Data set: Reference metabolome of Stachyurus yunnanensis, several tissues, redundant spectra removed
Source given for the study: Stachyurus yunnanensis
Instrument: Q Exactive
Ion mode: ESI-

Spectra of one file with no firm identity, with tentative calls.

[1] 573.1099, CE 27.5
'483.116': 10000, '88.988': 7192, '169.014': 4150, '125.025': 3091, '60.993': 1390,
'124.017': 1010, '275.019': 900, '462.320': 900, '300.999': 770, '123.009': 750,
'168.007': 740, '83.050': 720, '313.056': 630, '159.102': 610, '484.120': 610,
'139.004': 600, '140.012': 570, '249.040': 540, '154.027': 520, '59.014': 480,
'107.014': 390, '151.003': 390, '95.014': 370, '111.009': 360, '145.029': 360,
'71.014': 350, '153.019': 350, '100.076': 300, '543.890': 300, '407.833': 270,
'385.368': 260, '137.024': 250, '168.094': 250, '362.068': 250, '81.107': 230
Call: Small ions: 125.025 C6H5O3-, 83.050 C5H7O-. Formula: undetermined. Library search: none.

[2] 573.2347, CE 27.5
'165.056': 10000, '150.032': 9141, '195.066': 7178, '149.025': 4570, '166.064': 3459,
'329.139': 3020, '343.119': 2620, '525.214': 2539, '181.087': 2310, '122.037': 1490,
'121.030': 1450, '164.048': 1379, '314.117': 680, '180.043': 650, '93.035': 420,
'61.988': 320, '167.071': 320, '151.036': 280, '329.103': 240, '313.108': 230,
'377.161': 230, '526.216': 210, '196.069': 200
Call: [M-H]- of C30H38O11; best candidate, uncertain: COc1cc(C(O)C(CO)Oc2ccc(C(O)C(CO)Oc3ccc(CCCO)cc3OC)cc2OC)ccc1O. (p = 0.70).
Peak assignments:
525.214 C29H33O9-
343.119 C19H19O6-
329.139 C19H21O5-
195.066 C10H11O4-
181.087 C10H13O3-
166.064 C9H10O3-•
165.056 C9H9O3-
164.048 C9H8O3-•
150.032 C8H6O3-•
149.025 C8H5O3-
122.037 C7H6O2-•
121.030 C7H5O2-
93.035 C6H5O-
Possible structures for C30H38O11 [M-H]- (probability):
COc1cc(C(O)C(CO)Oc2ccc(C(O)C(CO)Oc3ccc(CCCO)cc3OC)cc2OC)ccc1O 0.70
not listed 0.30

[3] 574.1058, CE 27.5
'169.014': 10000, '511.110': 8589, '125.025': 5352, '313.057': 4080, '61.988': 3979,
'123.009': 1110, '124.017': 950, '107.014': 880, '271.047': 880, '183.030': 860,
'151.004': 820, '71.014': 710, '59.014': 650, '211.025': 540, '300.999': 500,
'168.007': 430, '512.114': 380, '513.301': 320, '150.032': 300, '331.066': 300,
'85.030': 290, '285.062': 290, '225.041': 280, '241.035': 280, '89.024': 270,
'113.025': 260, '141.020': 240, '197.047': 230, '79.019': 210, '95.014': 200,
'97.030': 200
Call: Tentative formulas, best first: C22H24NO17- (score 0.89, explains 95%). Under C22H24NO17-: peaks explained: 313.057 C13H13O9-, 271.047 C11H11O8-, 211.025 C9H7O6-, 183.030 C8H7O5-, 169.014 C7H5O5-, 125.025 C6H5O3-, 71.014 C3H3O2-, 59.014 C2H3O2-. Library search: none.

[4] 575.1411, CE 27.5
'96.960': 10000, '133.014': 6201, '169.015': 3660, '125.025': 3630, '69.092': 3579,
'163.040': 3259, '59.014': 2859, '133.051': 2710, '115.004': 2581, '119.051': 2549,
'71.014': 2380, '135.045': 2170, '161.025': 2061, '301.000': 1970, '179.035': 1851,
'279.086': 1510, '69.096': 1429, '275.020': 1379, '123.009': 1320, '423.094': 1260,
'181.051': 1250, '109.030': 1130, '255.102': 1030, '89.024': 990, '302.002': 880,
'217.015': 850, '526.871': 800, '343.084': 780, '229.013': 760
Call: Tentative composition C27H27O14-. (p = 0.63).
Peak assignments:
423.094 C19H19O11-
275.020 C13H7O7-
255.102 C16H15O3-
181.051 C9H9O4-
179.035 C9H7O4-
169.015 C7H5O5-
163.040 C9H7O3-
161.025 C9H5O3-
135.045 C8H7O2-
133.051 C5H9O4-
133.014 C4H5O5-
125.025 C6H5O3-
119.051 C8H7O-
115.004 C4H3O4-
109.030 C6H5O2-
89.024 C3H5O3-
71.014 C3H3O2-
59.014 C2H3O2-

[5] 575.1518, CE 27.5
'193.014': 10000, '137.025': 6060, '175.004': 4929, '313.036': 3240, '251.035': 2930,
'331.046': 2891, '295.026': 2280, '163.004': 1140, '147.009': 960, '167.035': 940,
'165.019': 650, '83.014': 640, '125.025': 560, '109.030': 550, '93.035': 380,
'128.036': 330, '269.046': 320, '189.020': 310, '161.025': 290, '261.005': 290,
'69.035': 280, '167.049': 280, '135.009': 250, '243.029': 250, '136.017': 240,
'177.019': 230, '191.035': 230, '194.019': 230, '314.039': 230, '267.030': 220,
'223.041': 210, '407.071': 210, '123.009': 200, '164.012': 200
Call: Small ions: 125.025 C6H5O3-, 109.030 C6H5O2-, 83.014 C4H3O2-. Formula: undetermined. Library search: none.

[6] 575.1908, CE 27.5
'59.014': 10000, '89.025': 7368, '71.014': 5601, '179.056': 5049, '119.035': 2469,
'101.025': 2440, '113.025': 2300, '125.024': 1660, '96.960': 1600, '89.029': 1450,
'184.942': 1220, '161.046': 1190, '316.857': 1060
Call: Small ions: 161.046 C6H9O5-, 125.024 C6H5O3-, 113.025 C5H5O3-, 101.025 C4H5O3-, 89.025 C3H5O3-, 71.014 C3H3O2-, 59.014 C2H3O2-. Possible markers: 113.025 (hexuronic acid or hexose fragment), 89.025 (lactate). Tentative formulas, best first: C32H31O10- (score 0.28, explains 79%). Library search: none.

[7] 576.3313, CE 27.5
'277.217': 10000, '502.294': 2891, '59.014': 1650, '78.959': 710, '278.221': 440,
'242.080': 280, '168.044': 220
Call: C28H51NO9P-; most likely C26H48NO7P as [M+CH3COO]-. No structure assigned. Class: Glycerophospholipids. (p = 0.85).
Peak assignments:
502.294 C25H45NO7P-
277.217 C18H29O2-
78.959 O3P-
59.014 C2H3O2-

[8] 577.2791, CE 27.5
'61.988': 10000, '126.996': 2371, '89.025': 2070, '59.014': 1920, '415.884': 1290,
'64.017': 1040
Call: Small ions: 89.025 C3H5O3-, 59.014 C2H3O2-. Possible markers: 89.025 (lactate). Formula: undetermined. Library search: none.

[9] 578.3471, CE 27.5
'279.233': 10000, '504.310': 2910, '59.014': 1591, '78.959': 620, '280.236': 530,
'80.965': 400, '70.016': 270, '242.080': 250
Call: Likely the lipid LPC 18:2 (C26H50NO7P, [M+CH3COO]-). (p = 0.87).
Peak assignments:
504.310 C25H47NO7P-
279.233 C18H31O2-
78.959 O3P-
59.014 C2H3O2-

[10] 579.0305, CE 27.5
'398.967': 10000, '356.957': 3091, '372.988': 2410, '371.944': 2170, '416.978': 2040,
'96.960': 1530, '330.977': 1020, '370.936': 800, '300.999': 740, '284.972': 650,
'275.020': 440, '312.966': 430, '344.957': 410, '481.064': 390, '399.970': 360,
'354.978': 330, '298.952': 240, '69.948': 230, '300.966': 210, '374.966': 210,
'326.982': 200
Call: Tentative composition C20H19O18S-. (p = 0.60).
Peak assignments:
416.978 C14H9O13S-
372.988 C13H9O11S-
330.977 C11H7O10S-
275.020 C13H7O7-
96.960 HO4S-

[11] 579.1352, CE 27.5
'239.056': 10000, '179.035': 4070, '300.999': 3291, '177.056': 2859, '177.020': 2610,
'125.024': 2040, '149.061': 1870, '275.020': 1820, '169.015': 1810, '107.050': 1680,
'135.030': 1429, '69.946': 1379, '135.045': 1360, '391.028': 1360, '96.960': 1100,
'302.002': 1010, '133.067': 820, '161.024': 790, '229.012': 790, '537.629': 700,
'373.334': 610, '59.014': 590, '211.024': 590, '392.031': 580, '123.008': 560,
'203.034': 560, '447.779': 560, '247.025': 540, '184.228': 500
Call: C26H27O15-; most likely C26H28O15 as [M-H]-. No structure assigned. (p = 0.84).
Peak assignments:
275.020 C13H7O7-
247.025 C12H7O6-
239.056 C11H11O6-
211.024 C9H7O6-
203.034 C11H7O4-
179.035 C9H7O4-
177.056 C10H9O3-
177.020 C9H5O4-
169.015 C7H5O5-
161.024 C9H5O3-
149.061 C9H9O2-
135.045 C8H7O2-
135.030 C4H7O5-
133.067 C9H9O-
125.024 C6H5O3-
107.050 C7H7O-
59.014 C2H3O2-

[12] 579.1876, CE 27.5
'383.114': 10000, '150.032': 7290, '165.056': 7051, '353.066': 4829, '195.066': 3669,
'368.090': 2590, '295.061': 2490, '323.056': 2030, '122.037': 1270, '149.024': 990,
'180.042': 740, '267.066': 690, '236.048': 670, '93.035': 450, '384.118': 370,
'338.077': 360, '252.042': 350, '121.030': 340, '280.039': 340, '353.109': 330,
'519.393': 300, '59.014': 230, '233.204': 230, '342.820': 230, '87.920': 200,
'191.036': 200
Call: Tentative formulas, best first: C31H31O11- (score 0.82, explains 98%). If right, neutral C31H32O11, [M-H]-. Under C31H31O11-: peaks explained: 383.114 C21H19O7-, 353.066 C19H13O7-, 323.056 C18H11O6-, 295.061 C17H11O5-, 267.066 C16H11O4-, 195.066 C10H11O4-, 165.056 C9H9O3-, 149.024 C8H5O3-, 93.035 C6H5O-. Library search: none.

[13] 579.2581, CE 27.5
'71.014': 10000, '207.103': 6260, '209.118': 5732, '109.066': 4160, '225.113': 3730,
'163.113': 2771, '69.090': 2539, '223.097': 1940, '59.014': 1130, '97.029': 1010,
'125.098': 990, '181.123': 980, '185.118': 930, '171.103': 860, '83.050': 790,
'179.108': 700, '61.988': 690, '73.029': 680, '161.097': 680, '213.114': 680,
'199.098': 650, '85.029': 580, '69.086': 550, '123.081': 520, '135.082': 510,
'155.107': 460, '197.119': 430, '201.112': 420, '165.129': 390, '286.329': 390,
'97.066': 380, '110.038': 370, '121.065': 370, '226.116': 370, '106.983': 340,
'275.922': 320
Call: Small ions: 171.103 C9H15O3-, 163.113 C11H15O-, 135.082 C9H11O-, 125.098 C8H13O-, 123.081 C8H11O-, 109.066 C7H9O-, 97.029 C5H5O2-, 85.029 C4H5O2-, 83.050 C5H7O-, 73.029 C3H5O2-, 71.014 C3H3O2-, 59.014 C2H3O2-. Tentative formulas, best first: C33H39O9- (score 0.14, explains 91%). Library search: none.

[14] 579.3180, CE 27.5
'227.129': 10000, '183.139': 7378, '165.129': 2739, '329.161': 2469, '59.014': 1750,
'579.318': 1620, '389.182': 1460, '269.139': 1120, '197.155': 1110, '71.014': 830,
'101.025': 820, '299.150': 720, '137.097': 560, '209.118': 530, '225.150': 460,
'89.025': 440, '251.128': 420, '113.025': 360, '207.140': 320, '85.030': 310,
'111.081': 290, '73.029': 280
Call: C31H47O10-; most likely C31H48O10 as [M-H]-. No structure assigned. (p = 0.73).
Peak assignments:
579.318 C31H47O10- precursor
389.182 C18H29O9-
329.161 C16H25O7-
299.150 C15H23O6-
269.139 C14H21O5-
251.128 C14H19O4-
227.129 C12H19O4-
225.150 C13H21O3-
209.118 C12H17O3-
197.155 C12H21O2-
183.139 C11H19O2-
165.129 C11H17O-
137.097 C9H13O-
101.025 C4H5O3-
89.025 C3H5O3-
71.014 C3H3O2-
59.014 C2H3O2-

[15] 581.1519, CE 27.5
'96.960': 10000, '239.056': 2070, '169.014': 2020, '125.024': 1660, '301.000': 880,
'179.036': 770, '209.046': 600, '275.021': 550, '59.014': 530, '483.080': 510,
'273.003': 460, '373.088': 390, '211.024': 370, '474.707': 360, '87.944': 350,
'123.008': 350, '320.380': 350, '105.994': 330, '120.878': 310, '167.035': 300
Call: Small ions: 125.024 C6H5O3-, 59.014 C2H3O2-. Formula: undetermined. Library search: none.

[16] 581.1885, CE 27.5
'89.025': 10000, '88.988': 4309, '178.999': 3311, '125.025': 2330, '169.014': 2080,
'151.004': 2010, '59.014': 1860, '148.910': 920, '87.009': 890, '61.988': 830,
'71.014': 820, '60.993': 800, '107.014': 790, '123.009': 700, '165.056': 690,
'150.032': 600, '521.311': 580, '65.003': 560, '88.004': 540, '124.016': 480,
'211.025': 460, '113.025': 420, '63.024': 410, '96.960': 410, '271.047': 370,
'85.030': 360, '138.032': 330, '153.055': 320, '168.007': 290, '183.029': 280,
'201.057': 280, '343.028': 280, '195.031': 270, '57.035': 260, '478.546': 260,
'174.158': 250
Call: Tentative composition C27H33O14-. (p = 0.58).
Peak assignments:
211.025 C9H7O6-
169.014 C7H5O5-
165.056 C9H9O3-
125.025 C6H5O3-
113.025 C5H5O3-
89.025 C3H5O3-
88.988 C2HO4-
87.009 C3H3O3-
71.014 C3H3O2-
65.003 C4HO-
63.024 C5H3-
60.993 CHO3-
59.014 C2H3O2-
